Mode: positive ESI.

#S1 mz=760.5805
strong (>30%): 184.0604 [C8H10NO4+] 575.5598
medium (5-30%): 505.1872 742.6306 281.0786 431.1555 283.1049 504.2805 743.6866 619.5842
Result: Likely the lipid PC 34:1 (C42H82NO8P, [M+H]+). (p = 0.89). Observed at 1708 s.

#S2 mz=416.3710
strong (>30%): 132.1011 [C6H14NO2+] 416.3731 [precursor] 311.2930 [C20H39O2+] 100.1117 [C6H14N+]
medium (5-30%): 188.1635 [C10H22NO2+] 129.0542 [C6H9O3+] 345.9749 111.0434 [C6H7O2+] 269.2448 101.0591 [C5H9O2+]
Result: Ion formula probably C24H50NO4+. (p = 0.52). Observed at 1695 s.

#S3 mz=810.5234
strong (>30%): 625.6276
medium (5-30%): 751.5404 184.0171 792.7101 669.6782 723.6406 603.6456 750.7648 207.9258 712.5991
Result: Ion formula probably C44H77NO10P+. Much of the strong signal is not assigned to this ion. Observed at 1711 s.

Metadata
Organism or sample type: Mus musculus
Acquired on: LTQ Orbitrap Velos Pro
Preparation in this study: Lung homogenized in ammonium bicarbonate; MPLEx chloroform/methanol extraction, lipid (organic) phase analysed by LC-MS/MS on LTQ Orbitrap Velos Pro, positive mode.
Sample metadata: material: lung; time: 7 days; method: lipidomics LC-MS/MS positive mode, LTQ Orbitrap Velos Pro
Data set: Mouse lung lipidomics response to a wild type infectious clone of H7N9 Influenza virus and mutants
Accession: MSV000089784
